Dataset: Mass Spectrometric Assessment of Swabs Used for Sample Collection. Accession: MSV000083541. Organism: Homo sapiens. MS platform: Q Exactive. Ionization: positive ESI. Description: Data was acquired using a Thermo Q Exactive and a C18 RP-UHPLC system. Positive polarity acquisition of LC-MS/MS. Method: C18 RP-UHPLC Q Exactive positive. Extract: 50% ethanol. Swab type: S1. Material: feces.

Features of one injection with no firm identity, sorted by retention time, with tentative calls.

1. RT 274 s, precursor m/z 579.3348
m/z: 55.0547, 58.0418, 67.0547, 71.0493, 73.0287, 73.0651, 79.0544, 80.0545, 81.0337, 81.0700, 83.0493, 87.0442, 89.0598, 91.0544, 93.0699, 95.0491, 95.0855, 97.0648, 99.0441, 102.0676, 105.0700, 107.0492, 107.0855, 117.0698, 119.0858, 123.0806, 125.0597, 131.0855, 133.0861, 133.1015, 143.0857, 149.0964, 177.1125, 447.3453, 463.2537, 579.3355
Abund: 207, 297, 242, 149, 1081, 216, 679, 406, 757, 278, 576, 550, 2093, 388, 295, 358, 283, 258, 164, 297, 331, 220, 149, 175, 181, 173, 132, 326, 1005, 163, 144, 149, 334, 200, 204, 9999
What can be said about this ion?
Low-mass fragments fit 149.0964 C10H13O+, 143.0857 C11H11+, 131.0855 C10H11+, 125.0597 C7H9O2+, 123.0806 C8H11O+, 119.0858 C9H11+, 117.0698 C9H9+, 107.0855 C8H11+, 107.0492 C7H7O+, 105.0700 C8H9+, 99.0441 C5H7O2+, 97.0648 C6H9O+, 95.0855 C7H11+, 95.0491 C6H7O+, 93.0699 C7H9+, 91.0544 C7H7+, 89.0598 C4H9O2+, 87.0442 C4H7O2+, 83.0493 C5H7O+, 81.0700 C6H9+, 81.0337 C5H5O+, 79.0544 C6H7+, 73.0651 C4H9O+, 73.0287 C3H5O2+, 71.0493 C4H7O+, 67.0547 C5H7+, 55.0547 C4H7+. Often a marker: 91.0544 (benzyl or tropylium), 89.0598 (polyethylene glycol unit); isomers are possible. Ranked ion formulas (unconfirmed): C28H51O12+, score 0.20; C32H51O7S+, score 0.15. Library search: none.

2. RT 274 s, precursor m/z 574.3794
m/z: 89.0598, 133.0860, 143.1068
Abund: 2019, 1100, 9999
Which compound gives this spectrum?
[M+NH4]+ of C26H52O12, probably CCCCCC(=O)OCCOCCOCCOCCOCCOCCOCCOCCOCCOCCO. Likely class: Fatty Acyls. (p = 0.73).
Annotated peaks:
m/z 89.0598 C4H9O2+
m/z 143.1068 C8H15O2+
Candidates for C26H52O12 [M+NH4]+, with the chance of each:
CCCCCC(=O)OCCOCCOCCOCCOCCOCCOCCOCCOCCOCCO, p=73%
something else, p=27%

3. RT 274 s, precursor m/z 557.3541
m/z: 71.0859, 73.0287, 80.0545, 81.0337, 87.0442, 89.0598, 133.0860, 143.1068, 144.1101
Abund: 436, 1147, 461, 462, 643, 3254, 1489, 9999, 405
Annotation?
[M+H]+ of C26H52O12, probably CCCCCC(=O)OCCOCCOCCOCCOCCOCCOCCOCCOCCOCCO. Likely class: Fatty Acyls. (p = 0.72).
Annotated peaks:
m/z 71.0859 C5H11+
m/z 73.0287 C3H5O2+
m/z 81.0337 C5H5O+
m/z 87.0442 C4H7O2+
m/z 89.0598 C4H9O2+
m/z 143.1068 C8H15O2+
Candidates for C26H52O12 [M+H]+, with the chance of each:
CCCCCC(=O)OCCOCCOCCOCCOCCOCCOCCOCCOCCOCCO, p=72%
something else, p=28%

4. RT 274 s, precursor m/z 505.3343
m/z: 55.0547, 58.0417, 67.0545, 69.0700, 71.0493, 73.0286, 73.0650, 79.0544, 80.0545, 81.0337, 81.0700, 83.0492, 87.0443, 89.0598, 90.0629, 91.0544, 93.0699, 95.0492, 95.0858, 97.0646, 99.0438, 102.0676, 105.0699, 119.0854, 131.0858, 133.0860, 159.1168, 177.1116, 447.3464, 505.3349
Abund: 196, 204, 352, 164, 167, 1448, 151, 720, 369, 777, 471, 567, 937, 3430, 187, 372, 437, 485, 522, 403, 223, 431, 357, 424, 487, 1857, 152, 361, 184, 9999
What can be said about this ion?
Ion C24H50NaO9+, likely [M+Na]+ of C24H50O9; structure open. Likely class: Organooxygen compounds. Another ion of the same compound would help confirm this. (p = 0.74).
Annotated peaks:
m/z 55.0547 C4H7+
m/z 67.0545 C5H7+
m/z 69.0700 C5H9+
m/z 71.0493 C4H7O+
m/z 73.0286 C3H5O2+
m/z 73.0650 C4H9O+
m/z 79.0544 C6H7+
m/z 81.0337 C5H5O+
m/z 81.0700 C6H9+
m/z 83.0492 C5H7O+
m/z 87.0443 C4H7O2+
m/z 89.0598 C4H9O2+
m/z 91.0544 C7H7+
m/z 93.0699 C7H9+
m/z 95.0492 C6H7O+
m/z 95.0858 C7H11+
m/z 97.0646 C6H9O+
m/z 99.0438 C5H7O2+
m/z 105.0699 C8H9+
m/z 119.0854 C9H11+
m/z 131.0858 C10H11+
m/z 159.1168 C12H15+
m/z 505.3349 C24H50NaO9+ (precursor)

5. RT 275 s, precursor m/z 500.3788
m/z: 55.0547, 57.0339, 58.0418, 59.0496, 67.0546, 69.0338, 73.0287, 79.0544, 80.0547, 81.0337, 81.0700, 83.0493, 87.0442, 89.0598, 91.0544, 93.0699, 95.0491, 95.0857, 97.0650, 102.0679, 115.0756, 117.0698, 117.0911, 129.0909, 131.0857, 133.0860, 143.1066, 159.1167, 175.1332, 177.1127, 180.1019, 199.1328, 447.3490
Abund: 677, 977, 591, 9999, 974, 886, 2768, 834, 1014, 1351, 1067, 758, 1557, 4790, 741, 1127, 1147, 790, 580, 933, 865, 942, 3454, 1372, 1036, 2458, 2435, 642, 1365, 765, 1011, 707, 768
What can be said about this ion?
Likely PPG (8), CC(O)COC(C)COC(C)COC(C)COC(C)COC(C)COC(C)COC(C)CO or a close isomer (C24H50O9, [M+NH4]+). (p = 0.75).
Annotated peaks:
m/z 55.0547 C4H7+
m/z 57.0339 C3H5O+
m/z 59.0496 C3H7O+
m/z 67.0546 C5H7+
m/z 69.0338 C4H5O+
m/z 73.0287 C3H5O2+
m/z 79.0544 C6H7+
m/z 81.0337 C5H5O+
m/z 81.0700 C6H9+
m/z 83.0493 C5H7O+
m/z 87.0442 C4H7O2+
m/z 89.0598 C4H9O2+
m/z 91.0544 C7H7+
m/z 93.0699 C7H9+
m/z 95.0491 C6H7O+
m/z 95.0857 C7H11+
m/z 97.0650 C6H9O+
m/z 115.0756 C6H11O2+
m/z 117.0698 C9H9+
m/z 117.0911 C6H13O2+
m/z 129.0909 C7H13O2+
m/z 131.0857 C10H11+
m/z 143.1066 C8H15O2+
m/z 159.1167 C12H15+
m/z 175.1332 C9H19O3+
m/z 180.1019 C10H14NO2+
m/z 199.1328 C11H19O3+
Candidates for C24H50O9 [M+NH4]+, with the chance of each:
PPG (8), CC(O)COC(C)COC(C)COC(C)COC(C)COC(C)COC(C)COC(C)CO, p=43%
something else, p=57%

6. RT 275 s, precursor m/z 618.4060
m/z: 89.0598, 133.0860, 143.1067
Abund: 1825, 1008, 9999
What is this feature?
[M+NH4]+ of C28H56O13, probably CCCCCC(=O)OCCOCCOCCOCCOCCOCCOCCOCCOCCOCCOCCO. (p = 0.72).
Annotated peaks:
m/z 89.0598 C4H9O2+
m/z 143.1067 C8H15O2+
Candidates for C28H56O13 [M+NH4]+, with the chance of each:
CCCCCC(=O)OCCOCCOCCOCCOCCOCCOCCOCCOCCOCCOCCO, p=72%
CCC(C)(C)C(=O)OCCOCCOCCOCCOCCOCCOCCOCCOCCOCCOCCO, p=3%
something else, p=25%

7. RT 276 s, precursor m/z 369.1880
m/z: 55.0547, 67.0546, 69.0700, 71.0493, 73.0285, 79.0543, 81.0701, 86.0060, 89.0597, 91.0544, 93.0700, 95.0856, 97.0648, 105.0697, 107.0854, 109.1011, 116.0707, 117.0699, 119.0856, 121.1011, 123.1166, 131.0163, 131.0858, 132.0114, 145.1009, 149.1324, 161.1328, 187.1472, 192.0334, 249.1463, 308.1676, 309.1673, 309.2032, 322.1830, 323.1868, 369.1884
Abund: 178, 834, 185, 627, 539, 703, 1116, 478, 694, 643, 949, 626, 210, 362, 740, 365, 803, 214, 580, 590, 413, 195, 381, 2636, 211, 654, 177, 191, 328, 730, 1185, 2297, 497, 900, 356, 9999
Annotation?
Ion C17H30NaO7+, likely [M+Na]+ of C17H30O7; structure open. This scan alone may not settle the call. (p = 0.88).
Annotated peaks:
m/z 55.0547 C4H7+
m/z 67.0546 C5H7+
m/z 69.0700 C5H9+
m/z 71.0493 C4H7O+
m/z 73.0285 C3H5O2+
m/z 79.0543 C6H7+
m/z 81.0701 C6H9+
m/z 89.0597 C4H9O2+
m/z 91.0544 C7H7+
m/z 93.0700 C7H9+
m/z 95.0856 C7H11+
m/z 97.0648 C6H9O+
m/z 105.0697 C8H9+
m/z 107.0854 C8H11+
m/z 109.1011 C8H13+
m/z 117.0699 C9H9+
m/z 119.0856 C9H11+
m/z 121.1011 C9H13+
m/z 123.1166 C9H15+
m/z 131.0858 C10H11+
m/z 145.1009 C11H13+
m/z 149.1324 C11H17+
m/z 161.1328 C12H17+
m/z 249.1463 C13H22NaO3+
m/z 309.1673 C15H26NaO5+ (C2H4O2 lost)
m/z 369.1884 C17H30NaO7+ (precursor)

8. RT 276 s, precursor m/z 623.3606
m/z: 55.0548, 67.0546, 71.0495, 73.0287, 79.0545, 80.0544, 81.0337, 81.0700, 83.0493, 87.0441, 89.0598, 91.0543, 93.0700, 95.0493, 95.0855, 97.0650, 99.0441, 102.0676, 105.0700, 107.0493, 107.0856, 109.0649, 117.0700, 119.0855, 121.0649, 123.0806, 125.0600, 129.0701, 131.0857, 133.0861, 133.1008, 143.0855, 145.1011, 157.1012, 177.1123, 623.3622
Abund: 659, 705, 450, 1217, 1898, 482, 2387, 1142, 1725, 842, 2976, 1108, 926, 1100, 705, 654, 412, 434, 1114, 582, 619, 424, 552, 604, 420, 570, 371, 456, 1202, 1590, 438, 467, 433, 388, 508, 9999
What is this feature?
Ion C28H56NaO13+, likely [M+Na]+ of C28H56O13; structure open. Another ion of the same compound would help confirm this. (p = 0.73).
Annotated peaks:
m/z 55.0548 C4H7+
m/z 67.0546 C5H7+
m/z 71.0495 C4H7O+
m/z 73.0287 C3H5O2+
m/z 79.0545 C6H7+
m/z 81.0337 C5H5O+
m/z 81.0700 C6H9+
m/z 83.0493 C5H7O+
m/z 87.0441 C4H7O2+
m/z 89.0598 C4H9O2+
m/z 91.0543 C7H7+
m/z 93.0700 C7H9+
m/z 95.0493 C6H7O+
m/z 95.0855 C7H11+
m/z 97.0650 C6H9O+
m/z 99.0441 C5H7O2+
m/z 105.0700 C8H9+
m/z 107.0493 C7H7O+
m/z 107.0856 C8H11+
m/z 109.0649 C7H9O+
m/z 117.0700 C9H9+
m/z 119.0855 C9H11+
m/z 121.0649 C8H9O+
m/z 123.0806 C8H11O+
m/z 125.0600 C7H9O2+
m/z 129.0701 C10H9+
m/z 131.0857 C10H11+
m/z 143.0855 C11H11+
m/z 145.1011 C11H13+
m/z 157.1012 C12H13+
m/z 623.3622 C28H56NaO13+ (precursor)

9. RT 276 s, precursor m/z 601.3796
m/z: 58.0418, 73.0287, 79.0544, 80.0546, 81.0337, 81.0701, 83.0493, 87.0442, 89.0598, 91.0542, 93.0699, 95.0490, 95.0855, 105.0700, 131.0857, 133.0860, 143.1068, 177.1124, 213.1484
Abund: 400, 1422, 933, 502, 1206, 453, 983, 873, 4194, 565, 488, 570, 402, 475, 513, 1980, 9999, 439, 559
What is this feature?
Ion C28H57O13+, likely [M+H]+ of C28H56O13; structure open. (p = 0.78).
Annotated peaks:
m/z 73.0287 C3H5O2+
m/z 79.0544 C6H7+
m/z 81.0337 C5H5O+
m/z 81.0701 C6H9+
m/z 83.0493 C5H7O+
m/z 87.0442 C4H7O2+
m/z 89.0598 C4H9O2+
m/z 91.0542 C7H7+
m/z 93.0699 C7H9+
m/z 95.0490 C6H7O+
m/z 95.0855 C7H11+
m/z 105.0700 C8H9+
m/z 131.0857 C10H11+
m/z 143.1068 C8H15O2+
m/z 213.1484 C12H21O3+
Candidates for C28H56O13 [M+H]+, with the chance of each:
CCCCCC(=O)OCCOCCOCCOCCOCCOCCOCCOCCOCCOCCOCCO, p=34%
CCC(C)(C)C(=O)OCCOCCOCCOCCOCCOCCOCCOCCOCCOCCOCCO, p=7%
something else, p=59%

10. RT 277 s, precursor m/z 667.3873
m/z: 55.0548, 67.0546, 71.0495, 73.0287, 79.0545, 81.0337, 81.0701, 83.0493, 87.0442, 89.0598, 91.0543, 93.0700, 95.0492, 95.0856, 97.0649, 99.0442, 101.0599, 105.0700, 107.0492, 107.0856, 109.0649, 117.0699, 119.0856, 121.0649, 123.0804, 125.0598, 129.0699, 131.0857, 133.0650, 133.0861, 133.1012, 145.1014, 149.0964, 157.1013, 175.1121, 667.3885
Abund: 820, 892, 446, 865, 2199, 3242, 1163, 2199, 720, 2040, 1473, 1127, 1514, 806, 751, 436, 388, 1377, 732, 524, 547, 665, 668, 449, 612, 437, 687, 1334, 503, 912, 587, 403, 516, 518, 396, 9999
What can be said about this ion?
Tentatively CCCCCC(=O)OCCOCCOCCOCCOCCOCCOCCOCCOCCOCCOCCOCCO (C30H60O14, [M+Na]+). Another ion of the same compound would help confirm this. (p = 0.53).
Annotated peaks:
m/z 55.0548 C4H7+
m/z 67.0546 C5H7+
m/z 71.0495 C4H7O+
m/z 73.0287 C3H5O2+
m/z 79.0545 C6H7+
m/z 81.0337 C5H5O+
m/z 81.0701 C6H9+
m/z 83.0493 C5H7O+
m/z 87.0442 C4H7O2+
m/z 89.0598 C4H9O2+
m/z 91.0543 C7H7+
m/z 93.0700 C7H9+
m/z 95.0492 C6H7O+
m/z 95.0856 C7H11+
m/z 97.0649 C6H9O+
m/z 99.0442 C5H7O2+
m/z 101.0599 C5H9O2+
m/z 105.0700 C8H9+
m/z 107.0492 C7H7O+
m/z 107.0856 C8H11+
m/z 109.0649 C7H9O+
m/z 117.0699 C9H9+
m/z 119.0856 C9H11+
m/z 121.0649 C8H9O+
m/z 123.0804 C8H11O+
m/z 125.0598 C7H9O2+
m/z 129.0699 C10H9+
m/z 131.0857 C10H11+
m/z 133.0650 C9H9O+
m/z 145.1014 C11H13+
m/z 149.0964 C10H13O+
m/z 157.1013 C12H13+
m/z 175.1121 C12H15O+
m/z 667.3885 C30H60NaO14+ (precursor)

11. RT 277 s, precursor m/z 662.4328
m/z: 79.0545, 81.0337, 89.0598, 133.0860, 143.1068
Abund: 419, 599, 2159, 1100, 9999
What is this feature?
[M+NH4]+ of C30H60O14, probably CCCCCC(=O)OCCOCCOCCOCCOCCOCCOCCOCCOCCOCCOCCOCCO. Likely class: Fatty Acyls. (p = 0.73).
Annotated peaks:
m/z 79.0545 C6H7+
m/z 81.0337 C5H5O+
m/z 89.0598 C4H9O2+
m/z 143.1068 C8H15O2+
Candidates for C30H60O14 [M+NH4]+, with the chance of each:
CCCCCC(=O)OCCOCCOCCOCCOCCOCCOCCOCCOCCOCCOCCOCCO, p=73%
something else, p=27%

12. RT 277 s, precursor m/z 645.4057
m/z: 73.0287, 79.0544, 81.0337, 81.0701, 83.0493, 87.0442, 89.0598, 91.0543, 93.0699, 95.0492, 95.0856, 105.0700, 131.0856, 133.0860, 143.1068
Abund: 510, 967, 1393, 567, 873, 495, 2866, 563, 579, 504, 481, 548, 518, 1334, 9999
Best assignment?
Ion formula probably C30H61O14+. (p = 0.61).
Annotated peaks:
m/z 73.0287 C3H5O2+
m/z 79.0544 C6H7+
m/z 81.0337 C5H5O+
m/z 81.0701 C6H9+
m/z 83.0493 C5H7O+
m/z 87.0442 C4H7O2+
m/z 89.0598 C4H9O2+
m/z 91.0543 C7H7+
m/z 93.0699 C7H9+
m/z 95.0492 C6H7O+
m/z 95.0856 C7H11+
m/z 105.0700 C8H9+
m/z 131.0856 C10H11+
m/z 143.1068 C8H15O2+
Candidates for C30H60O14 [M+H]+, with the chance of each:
CCCCCC(=O)OCCOCCOCCOCCOCCOCCOCCOCCOCCOCCOCCOCCO, p=43%
something else, p=57%

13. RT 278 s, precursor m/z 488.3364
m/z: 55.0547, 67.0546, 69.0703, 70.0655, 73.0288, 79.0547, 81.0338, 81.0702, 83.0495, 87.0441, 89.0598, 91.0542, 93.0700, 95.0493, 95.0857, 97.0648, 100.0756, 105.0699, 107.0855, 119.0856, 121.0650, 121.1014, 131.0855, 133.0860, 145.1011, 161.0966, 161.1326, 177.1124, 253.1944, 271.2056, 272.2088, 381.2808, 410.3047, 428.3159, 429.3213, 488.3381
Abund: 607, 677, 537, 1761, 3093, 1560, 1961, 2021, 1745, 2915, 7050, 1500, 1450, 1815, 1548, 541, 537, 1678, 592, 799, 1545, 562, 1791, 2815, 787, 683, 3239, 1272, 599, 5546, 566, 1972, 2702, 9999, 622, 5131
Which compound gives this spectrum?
Ion C29H46NO5+, likely [M+H]+ of C29H45NO5; structure open. (p = 0.84).
Annotated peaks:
m/z 55.0547 C4H7+
m/z 67.0546 C5H7+
m/z 69.0703 C5H9+
m/z 70.0655 C4H8N+
m/z 73.0288 C3H5O2+
m/z 79.0547 C6H7+
m/z 81.0338 C5H5O+
m/z 81.0702 C6H9+
m/z 83.0495 C5H7O+
m/z 87.0441 C4H7O2+
m/z 91.0542 C7H7+
m/z 93.0700 C7H9+
m/z 95.0493 C6H7O+
m/z 95.0857 C7H11+
m/z 97.0648 C6H9O+
m/z 100.0756 C5H10NO+
m/z 105.0699 C8H9+
m/z 107.0855 C8H11+
m/z 119.0856 C9H11+
m/z 121.0650 C8H9O+
m/z 121.1014 C9H13+
m/z 131.0855 C10H11+
m/z 145.1011 C11H13+
m/z 161.0966 C11H13O+
m/z 161.1326 C12H17+
m/z 253.1944 C19H25+
m/z 271.2056 C19H27O+
m/z 410.3047 C27H40NO2+ (C2H6O3 lost)
m/z 428.3159 C27H42NO3+ (C2H4O2 lost)
m/z 488.3381 C29H46NO5+ (precursor)
Candidates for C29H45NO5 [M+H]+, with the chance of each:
CC(=O)OC1CCC2(C)C(CCC3C2CCC2(C)C3CC3OC4(OCC(C)CC4=NO)C(C)C32)C1, p=10%
CC(=O)OC1CC2C3CC=C4CC(O)CCC4(C)C3CCC2(C)C1C(C)C(=O)CCC(C)C=NO, p=4%
CC(=O)OC1CCC2(C)C(CCC3C2CCC2(C)C3CC3OC4(CC(C)CO4)C(=NO)C(C)C32)C1, p=3%
CC(=O)OC1CC(CO)CNC12OC1CC3C4CCC5CC(=O)CCC5(C)C4CCC3(C)C1C2C (in silico), p=3%
something else, p=80%

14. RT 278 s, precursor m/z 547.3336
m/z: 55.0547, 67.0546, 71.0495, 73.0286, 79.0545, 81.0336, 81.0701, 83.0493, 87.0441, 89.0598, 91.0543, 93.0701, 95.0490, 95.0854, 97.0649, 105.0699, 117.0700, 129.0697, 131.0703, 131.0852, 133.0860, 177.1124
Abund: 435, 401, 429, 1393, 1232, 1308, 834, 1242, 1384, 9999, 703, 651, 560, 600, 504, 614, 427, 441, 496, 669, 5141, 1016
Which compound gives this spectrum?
[M+H]+ of C24H50O13, probably dodecaethylene glycol, OCCOCCOCCOCCOCCOCCOCCOCCOCCOCCOCCOCCO. This scan alone may not settle the call. (p = 0.76).
Annotated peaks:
m/z 55.0547 C4H7+
m/z 67.0546 C5H7+
m/z 71.0495 C4H7O+
m/z 73.0286 C3H5O2+
m/z 79.0545 C6H7+
m/z 81.0336 C5H5O+
m/z 81.0701 C6H9+
m/z 83.0493 C5H7O+
m/z 87.0441 C4H7O2+
m/z 89.0598 C4H9O2+
m/z 91.0543 C7H7+
m/z 93.0701 C7H9+
m/z 95.0490 C6H7O+
m/z 95.0854 C7H11+
m/z 97.0649 C6H9O+
m/z 105.0699 C8H9+
m/z 117.0700 C9H9+
m/z 129.0697 C10H9+
m/z 131.0703 C6H11O3+
m/z 131.0852 C10H11+
Candidates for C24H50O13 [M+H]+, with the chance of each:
dodecaethylene glycol, OCCOCCOCCOCCOCCOCCOCCOCCOCCOCCOCCOCCO, p=76%
something else, p=24%

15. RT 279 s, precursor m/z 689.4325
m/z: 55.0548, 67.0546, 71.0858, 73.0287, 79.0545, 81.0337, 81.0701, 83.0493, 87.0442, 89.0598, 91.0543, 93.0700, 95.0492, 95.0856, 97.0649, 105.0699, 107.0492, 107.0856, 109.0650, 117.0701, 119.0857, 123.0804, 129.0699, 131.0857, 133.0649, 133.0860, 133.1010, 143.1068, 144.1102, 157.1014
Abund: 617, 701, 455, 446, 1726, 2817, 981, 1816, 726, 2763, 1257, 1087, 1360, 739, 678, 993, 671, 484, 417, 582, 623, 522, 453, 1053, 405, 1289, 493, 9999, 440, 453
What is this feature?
Ion formula probably C32H65O15+. Another ion of the same compound would help confirm this. (p = 0.83).
Annotated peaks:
m/z 55.0548 C4H7+
m/z 67.0546 C5H7+
m/z 71.0858 C5H11+
m/z 73.0287 C3H5O2+
m/z 79.0545 C6H7+
m/z 81.0337 C5H5O+
m/z 81.0701 C6H9+
m/z 83.0493 C5H7O+
m/z 87.0442 C4H7O2+
m/z 89.0598 C4H9O2+
m/z 91.0543 C7H7+
m/z 93.0700 C7H9+
m/z 95.0492 C6H7O+
m/z 95.0856 C7H11+
m/z 97.0649 C6H9O+
m/z 105.0699 C8H9+
m/z 107.0492 C7H7O+
m/z 107.0856 C8H11+
m/z 109.0650 C7H9O+
m/z 117.0701 C9H9+
m/z 119.0857 C9H11+
m/z 123.0804 C8H11O+
m/z 129.0699 C10H9+
m/z 131.0857 C10H11+
m/z 133.0649 C9H9O+
m/z 143.1068 C8H15O2+
m/z 157.1014 C12H13+

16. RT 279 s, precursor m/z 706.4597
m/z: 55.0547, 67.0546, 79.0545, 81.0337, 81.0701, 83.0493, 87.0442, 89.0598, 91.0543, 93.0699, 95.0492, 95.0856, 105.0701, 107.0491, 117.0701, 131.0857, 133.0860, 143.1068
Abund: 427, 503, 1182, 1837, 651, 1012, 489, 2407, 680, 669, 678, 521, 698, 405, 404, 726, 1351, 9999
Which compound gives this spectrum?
Ion C32H68NO15+, likely [M+NH4]+ of C32H64O15; structure open. (p = 0.89).
Annotated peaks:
m/z 55.0547 C4H7+
m/z 67.0546 C5H7+
m/z 79.0545 C6H7+
m/z 81.0337 C5H5O+
m/z 81.0701 C6H9+
m/z 83.0493 C5H7O+
m/z 87.0442 C4H7O2+
m/z 89.0598 C4H9O2+
m/z 91.0543 C7H7+
m/z 93.0699 C7H9+
m/z 95.0492 C6H7O+
m/z 95.0856 C7H11+
m/z 105.0701 C8H9+
m/z 107.0491 C7H7O+
m/z 117.0701 C9H9+
m/z 131.0857 C10H11+
m/z 143.1068 C8H15O2+
Candidates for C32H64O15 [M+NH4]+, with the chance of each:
CCCCCC(=O)OCCOCCOCCOCCOCCOCCOCCOCCOCCOCCOCCOCCOCCO (in silico), p=12%
something else, p=88%
